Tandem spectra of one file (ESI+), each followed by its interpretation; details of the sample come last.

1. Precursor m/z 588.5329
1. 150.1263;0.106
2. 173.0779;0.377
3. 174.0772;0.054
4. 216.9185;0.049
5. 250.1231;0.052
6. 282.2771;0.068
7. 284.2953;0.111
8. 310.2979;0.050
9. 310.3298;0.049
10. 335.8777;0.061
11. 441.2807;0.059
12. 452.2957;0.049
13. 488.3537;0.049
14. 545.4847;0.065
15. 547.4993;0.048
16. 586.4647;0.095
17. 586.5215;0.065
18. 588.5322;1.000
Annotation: Best ion formula, uncertain: C36H71NNaO3+. This ion alone may not settle the call. tR 822 s.

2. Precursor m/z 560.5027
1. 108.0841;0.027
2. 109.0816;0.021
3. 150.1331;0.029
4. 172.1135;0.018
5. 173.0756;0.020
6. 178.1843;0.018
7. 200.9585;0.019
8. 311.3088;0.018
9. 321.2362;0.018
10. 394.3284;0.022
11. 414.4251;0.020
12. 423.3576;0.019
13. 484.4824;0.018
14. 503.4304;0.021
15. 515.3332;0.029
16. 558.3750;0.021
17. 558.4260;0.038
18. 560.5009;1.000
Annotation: Best ion formula, uncertain: C34H67NNaO3+. This ion alone may not settle the call. tR 823 s.

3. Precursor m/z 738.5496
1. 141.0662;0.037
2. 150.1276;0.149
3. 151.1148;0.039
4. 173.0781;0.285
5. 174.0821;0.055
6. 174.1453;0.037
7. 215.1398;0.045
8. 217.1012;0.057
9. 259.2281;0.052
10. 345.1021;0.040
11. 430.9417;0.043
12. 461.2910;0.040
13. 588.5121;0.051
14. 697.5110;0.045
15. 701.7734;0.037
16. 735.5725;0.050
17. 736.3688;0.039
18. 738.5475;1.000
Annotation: Best ion formula, uncertain: C40H78NNaO7P+. This ion alone may not settle the call. (p = 0.69). tR 830 s.
Peak assignments: 738.5475: C40H78NNaO7P+ (precursor); 259.2281: C15H31O3+; 217.1012: C17H13+; 215.1398: C13H20NaO+; 173.0781: C6H14NaO4+; 150.1276: C10H16N+

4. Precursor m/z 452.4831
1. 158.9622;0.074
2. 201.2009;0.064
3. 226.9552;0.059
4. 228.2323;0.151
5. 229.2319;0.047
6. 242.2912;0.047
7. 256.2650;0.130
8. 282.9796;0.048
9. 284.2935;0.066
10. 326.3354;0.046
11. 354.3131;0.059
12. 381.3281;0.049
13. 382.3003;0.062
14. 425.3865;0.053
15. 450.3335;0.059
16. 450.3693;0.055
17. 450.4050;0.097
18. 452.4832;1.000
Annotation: Best ion formula, uncertain: C30H62NO+. tR 833 s.

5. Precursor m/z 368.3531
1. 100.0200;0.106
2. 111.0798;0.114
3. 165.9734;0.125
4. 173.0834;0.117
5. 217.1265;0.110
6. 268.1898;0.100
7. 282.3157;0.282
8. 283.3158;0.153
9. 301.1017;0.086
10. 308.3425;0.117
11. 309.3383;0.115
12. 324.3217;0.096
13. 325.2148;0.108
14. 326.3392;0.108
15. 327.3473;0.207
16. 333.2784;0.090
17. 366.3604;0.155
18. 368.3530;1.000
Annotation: Best ion formula, uncertain: C23H46NO2+. This scan alone may not settle the call. tR 840 s.

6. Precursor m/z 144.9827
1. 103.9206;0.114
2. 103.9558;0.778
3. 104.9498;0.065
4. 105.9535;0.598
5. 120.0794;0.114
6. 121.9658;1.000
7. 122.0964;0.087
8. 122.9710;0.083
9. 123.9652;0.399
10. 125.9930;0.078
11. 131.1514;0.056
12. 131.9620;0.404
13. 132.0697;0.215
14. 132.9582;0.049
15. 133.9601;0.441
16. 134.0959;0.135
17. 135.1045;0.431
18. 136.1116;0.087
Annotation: Reads as inorganic or metal-containing ion. (p = 0.80). tR 847 s.

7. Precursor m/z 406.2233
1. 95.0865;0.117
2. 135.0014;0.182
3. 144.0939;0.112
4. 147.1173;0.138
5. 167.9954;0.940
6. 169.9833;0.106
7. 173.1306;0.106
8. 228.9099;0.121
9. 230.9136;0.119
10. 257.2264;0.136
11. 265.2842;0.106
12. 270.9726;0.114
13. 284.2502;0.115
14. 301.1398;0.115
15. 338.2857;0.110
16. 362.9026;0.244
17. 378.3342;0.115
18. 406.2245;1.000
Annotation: Small ions: 95.0865 C7H11+. tR 847 s.

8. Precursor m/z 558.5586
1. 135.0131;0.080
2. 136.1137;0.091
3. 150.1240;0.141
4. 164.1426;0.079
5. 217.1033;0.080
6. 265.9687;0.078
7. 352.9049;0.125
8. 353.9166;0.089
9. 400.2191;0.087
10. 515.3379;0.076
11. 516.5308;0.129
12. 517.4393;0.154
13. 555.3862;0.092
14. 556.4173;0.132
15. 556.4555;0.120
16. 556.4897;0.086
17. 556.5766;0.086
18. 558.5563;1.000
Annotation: Best ion formula, uncertain: C36H73NNaO+. This ion alone may not settle the call. tR 848 s.

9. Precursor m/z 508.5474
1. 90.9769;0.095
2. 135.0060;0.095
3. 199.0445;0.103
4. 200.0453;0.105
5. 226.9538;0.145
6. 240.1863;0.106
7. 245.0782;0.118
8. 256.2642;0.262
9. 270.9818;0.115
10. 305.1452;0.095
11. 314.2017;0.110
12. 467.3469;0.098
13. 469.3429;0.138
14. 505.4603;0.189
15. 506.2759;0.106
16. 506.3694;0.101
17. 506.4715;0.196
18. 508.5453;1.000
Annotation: Best ion formula, uncertain: C34H70NO+. tR 857 s.

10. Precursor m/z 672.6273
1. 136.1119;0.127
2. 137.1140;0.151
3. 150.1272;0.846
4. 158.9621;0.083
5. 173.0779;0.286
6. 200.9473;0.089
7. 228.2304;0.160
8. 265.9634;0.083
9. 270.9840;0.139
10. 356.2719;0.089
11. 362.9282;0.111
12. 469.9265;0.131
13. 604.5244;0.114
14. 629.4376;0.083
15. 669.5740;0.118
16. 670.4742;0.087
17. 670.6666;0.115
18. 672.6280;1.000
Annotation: Best ion formula, uncertain: C42H83NNaO3+. This ion alone may not settle the call. tR 859 s.

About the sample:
Source: Streptococcus sobrinus
Acquired on: maXis
Material: biofilm extract
Title: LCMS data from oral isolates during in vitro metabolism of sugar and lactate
Keywords: oral bacteria
